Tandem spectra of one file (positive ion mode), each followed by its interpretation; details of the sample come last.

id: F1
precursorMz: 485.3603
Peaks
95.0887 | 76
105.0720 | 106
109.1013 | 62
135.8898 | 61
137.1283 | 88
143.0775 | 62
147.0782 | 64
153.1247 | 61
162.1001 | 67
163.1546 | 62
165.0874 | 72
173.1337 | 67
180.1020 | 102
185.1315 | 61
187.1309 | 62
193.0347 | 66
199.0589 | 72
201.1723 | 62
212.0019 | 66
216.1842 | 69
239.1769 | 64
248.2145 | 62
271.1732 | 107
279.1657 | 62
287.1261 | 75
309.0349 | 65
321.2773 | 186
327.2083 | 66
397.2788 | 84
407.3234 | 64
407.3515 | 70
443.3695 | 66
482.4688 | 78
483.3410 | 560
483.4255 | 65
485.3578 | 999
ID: Low-mass fragments fit 173.1337 C13H17+, 109.1013 C8H13+. Observed at 11.1 min.

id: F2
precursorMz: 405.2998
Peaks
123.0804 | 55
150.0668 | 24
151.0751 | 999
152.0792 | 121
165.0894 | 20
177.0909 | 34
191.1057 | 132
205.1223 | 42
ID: [M+H]+ of C25H40O4; probably 11'-Carboxy-gamma-chromanol, Cc1c(O)cc2c(c1C)OC(C)(CCCC(C)CCCC(C)CCC(=O)O)CC2 or a near isomer. Class: Prenol lipids. (p = 0.71). Observed at 11.2 min.
Assigned peaks: 123.0804: C8H11O+; 151.0751: C9H11O2+; 205.1223: C13H17O2+
Candidates for C25H40O4 [M+H]+, with the chance of each: 11'-Carboxy-gamma-chromanol, Cc1c(O)cc2c(c1C)OC(C)(CCCC(C)CCCC(C)CCC(=O)O)CC2 71%; none of these 29%

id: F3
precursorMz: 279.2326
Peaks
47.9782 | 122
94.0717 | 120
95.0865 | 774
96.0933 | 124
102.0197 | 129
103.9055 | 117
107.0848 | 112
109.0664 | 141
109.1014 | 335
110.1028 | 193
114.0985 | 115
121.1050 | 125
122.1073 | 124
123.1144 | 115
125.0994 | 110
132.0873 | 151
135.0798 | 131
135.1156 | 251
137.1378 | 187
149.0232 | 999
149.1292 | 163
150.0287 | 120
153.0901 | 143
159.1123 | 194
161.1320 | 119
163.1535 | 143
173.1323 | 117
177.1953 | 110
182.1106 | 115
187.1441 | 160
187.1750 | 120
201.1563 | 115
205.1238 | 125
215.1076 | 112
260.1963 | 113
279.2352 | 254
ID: The ion is C18H31O2+. A better scan would help confirm this. Some main peaks are unassigned, so the spectrum may be mixed. Observed at 11.2 min.

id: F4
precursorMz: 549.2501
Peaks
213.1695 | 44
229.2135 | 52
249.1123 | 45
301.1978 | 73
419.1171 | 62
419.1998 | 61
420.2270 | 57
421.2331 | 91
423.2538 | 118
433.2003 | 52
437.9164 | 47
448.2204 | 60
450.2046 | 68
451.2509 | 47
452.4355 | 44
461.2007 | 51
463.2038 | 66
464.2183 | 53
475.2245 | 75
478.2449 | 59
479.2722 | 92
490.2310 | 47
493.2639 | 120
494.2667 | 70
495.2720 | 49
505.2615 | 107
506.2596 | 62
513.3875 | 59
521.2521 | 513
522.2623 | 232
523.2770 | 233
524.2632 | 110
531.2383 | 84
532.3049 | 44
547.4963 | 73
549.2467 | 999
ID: Neutral losses: H2O to 531.2383, CO to 521.2521. Observed at 11.6 min.

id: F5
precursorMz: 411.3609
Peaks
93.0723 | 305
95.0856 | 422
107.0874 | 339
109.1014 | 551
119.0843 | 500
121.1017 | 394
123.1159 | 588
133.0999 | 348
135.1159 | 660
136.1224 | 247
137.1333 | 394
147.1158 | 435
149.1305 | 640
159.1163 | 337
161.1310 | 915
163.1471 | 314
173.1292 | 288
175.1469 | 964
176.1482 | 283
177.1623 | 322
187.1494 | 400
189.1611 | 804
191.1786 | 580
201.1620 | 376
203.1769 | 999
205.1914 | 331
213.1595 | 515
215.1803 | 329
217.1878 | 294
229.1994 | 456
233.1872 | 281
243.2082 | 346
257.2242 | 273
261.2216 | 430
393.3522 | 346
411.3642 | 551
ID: Low-mass fragments fit 137.1333 C10H17+, 121.1017 C9H13+, 109.1014 C8H13+, 95.0856 C7H11+. Observed at 12.0 min.

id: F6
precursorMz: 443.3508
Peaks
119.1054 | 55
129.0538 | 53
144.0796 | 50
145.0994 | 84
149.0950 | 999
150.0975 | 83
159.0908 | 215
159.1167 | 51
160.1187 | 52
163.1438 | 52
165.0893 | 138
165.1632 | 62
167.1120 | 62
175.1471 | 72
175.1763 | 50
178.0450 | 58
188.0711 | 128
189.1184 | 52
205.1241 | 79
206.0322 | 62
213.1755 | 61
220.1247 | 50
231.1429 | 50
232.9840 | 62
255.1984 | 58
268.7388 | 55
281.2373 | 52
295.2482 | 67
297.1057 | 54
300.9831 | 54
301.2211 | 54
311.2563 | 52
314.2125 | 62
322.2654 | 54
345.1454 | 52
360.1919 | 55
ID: Low-mass fragments fit 163.1438 C7H19N2O2+, 159.1167 C12H15+. Observed at 12.0 min.

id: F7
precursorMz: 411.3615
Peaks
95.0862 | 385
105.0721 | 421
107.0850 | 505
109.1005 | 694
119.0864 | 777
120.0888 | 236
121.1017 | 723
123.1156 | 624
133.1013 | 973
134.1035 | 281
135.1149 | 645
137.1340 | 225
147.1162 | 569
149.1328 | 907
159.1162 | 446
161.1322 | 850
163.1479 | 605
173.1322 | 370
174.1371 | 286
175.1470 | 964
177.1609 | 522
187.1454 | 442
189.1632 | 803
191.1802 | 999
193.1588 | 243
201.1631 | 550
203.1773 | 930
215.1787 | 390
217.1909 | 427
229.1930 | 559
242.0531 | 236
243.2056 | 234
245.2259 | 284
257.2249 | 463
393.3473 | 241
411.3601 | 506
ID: Low-mass fragments fit 149.1328 C11H17+, 137.1340 C10H17+, 133.1013 C10H13+, 121.1017 C9H13+, 119.0864 C9H11+, 95.0862 C7H11+. Observed at 12.0 min.

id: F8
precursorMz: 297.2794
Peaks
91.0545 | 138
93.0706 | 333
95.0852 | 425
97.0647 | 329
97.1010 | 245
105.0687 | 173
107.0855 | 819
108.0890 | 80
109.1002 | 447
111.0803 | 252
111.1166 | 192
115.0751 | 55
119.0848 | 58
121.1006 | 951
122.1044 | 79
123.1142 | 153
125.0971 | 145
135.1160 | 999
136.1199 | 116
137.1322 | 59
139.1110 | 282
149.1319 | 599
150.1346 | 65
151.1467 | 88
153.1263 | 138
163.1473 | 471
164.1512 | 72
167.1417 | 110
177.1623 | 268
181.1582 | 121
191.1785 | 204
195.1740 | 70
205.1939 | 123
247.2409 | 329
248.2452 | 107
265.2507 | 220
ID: Best ion formula, uncertain: C19H37O2+. A better scan would help confirm this. Observed at 12.0 min.

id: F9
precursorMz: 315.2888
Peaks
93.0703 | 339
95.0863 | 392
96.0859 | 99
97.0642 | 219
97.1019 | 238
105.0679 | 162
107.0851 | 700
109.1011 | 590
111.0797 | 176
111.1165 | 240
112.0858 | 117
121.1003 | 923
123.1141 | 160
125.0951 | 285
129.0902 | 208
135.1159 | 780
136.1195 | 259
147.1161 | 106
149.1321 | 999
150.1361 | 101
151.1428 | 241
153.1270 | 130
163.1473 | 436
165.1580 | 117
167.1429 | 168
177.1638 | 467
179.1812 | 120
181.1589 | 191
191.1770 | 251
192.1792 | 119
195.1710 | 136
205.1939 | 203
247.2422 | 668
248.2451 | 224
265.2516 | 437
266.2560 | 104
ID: Low-mass fragments fit 111.1165 C8H15+, 109.1011 C8H13+, 97.1019 C7H13+, 95.0863 C7H11+, 93.0703 C7H9+. Observed at 12.1 min.

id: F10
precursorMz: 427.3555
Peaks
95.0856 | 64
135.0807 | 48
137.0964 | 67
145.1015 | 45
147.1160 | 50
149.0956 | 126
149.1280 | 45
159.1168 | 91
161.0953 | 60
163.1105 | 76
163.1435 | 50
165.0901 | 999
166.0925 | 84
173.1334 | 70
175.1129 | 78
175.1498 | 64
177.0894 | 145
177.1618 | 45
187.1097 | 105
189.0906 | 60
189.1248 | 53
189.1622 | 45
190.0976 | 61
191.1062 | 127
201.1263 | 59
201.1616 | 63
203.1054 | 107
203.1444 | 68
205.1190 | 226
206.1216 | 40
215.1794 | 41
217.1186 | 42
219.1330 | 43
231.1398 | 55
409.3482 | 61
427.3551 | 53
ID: Low-mass fragments fit 173.1334 C13H17+, 159.1168 C12H15+, 95.0856 C7H11+. Observed at 12.2 min.

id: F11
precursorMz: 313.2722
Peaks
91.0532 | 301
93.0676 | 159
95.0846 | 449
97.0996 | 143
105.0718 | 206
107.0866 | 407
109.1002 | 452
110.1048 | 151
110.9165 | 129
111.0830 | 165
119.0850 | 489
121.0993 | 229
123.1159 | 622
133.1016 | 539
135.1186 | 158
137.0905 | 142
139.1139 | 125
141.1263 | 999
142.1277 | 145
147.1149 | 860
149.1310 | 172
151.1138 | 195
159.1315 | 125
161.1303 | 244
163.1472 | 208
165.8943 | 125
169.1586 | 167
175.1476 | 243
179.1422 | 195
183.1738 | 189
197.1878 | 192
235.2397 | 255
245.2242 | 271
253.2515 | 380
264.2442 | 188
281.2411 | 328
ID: Low-mass fragments fit 107.0866 C8H11+. Observed at 12.3 min.

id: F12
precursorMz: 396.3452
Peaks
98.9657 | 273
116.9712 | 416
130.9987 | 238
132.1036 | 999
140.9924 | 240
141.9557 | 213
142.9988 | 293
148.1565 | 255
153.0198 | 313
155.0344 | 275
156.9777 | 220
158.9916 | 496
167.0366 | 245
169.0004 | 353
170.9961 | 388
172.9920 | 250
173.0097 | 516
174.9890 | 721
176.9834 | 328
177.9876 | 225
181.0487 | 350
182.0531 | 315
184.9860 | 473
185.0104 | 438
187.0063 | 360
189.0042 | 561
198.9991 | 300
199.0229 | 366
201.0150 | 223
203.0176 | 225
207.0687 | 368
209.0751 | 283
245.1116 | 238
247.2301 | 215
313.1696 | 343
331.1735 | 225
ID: Low-mass fragments fit 173.0097 C6H5O6+, 148.1565 C5H18N5+, 142.9988 C5H3O5+. Observed at 12.6 min.

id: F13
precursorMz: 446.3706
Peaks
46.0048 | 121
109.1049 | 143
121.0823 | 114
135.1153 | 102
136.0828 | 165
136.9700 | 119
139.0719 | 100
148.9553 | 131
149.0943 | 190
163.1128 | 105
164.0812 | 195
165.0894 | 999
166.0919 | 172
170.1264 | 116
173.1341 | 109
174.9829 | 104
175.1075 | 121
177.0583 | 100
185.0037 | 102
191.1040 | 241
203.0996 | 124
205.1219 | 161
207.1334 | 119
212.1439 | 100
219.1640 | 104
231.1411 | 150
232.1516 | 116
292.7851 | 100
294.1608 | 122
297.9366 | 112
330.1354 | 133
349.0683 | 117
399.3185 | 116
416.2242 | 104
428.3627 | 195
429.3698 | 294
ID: Low-mass fragments fit 173.1341 C13H17+, 163.1128 C11H15O+. Observed at 13.2 min.

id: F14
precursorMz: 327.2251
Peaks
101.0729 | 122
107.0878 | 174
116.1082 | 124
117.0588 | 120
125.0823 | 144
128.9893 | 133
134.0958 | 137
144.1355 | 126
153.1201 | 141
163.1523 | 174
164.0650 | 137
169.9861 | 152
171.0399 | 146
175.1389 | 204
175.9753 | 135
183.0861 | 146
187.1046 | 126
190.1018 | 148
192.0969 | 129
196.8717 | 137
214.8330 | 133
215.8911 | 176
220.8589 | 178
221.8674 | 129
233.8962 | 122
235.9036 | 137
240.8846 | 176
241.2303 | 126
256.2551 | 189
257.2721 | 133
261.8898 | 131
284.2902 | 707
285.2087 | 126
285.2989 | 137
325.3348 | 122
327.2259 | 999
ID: Low-mass fragments fit 125.0823 C5H9N4+, 116.1082 C6H14NO+. Observed at 13.4 min.

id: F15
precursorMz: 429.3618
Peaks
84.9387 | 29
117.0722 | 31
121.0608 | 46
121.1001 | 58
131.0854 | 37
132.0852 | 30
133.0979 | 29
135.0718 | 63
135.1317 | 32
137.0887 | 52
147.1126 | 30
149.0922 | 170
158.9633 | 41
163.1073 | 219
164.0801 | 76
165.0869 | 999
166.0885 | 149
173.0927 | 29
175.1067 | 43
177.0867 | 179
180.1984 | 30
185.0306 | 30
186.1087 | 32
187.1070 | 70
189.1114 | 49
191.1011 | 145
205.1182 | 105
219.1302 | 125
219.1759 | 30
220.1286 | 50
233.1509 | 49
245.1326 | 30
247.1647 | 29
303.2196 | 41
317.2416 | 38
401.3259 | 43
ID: Low-mass fragments fit 163.1073 C6H15N2O3+, 149.0922 C5H13N2O3+. Observed at 15.0 min.

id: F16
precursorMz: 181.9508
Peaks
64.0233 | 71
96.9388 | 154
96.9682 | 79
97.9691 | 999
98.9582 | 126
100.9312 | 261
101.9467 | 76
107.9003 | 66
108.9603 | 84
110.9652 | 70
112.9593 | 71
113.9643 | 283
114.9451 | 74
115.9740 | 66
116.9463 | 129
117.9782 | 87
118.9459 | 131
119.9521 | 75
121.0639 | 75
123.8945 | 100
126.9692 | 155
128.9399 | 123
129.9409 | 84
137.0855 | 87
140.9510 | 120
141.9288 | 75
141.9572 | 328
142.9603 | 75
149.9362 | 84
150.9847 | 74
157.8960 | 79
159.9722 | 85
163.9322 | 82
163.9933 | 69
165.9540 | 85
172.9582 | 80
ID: Likely inorganic or metal-containing ion. A better scan would help confirm this. (p = 0.70). Observed at 16.5 min.

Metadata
Source: Homo sapiens
Instrument: maXis
Study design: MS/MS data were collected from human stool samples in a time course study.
Method: maXis instrument, MS/MS
Material: stool
Study: Human Stool Study from Human Stool
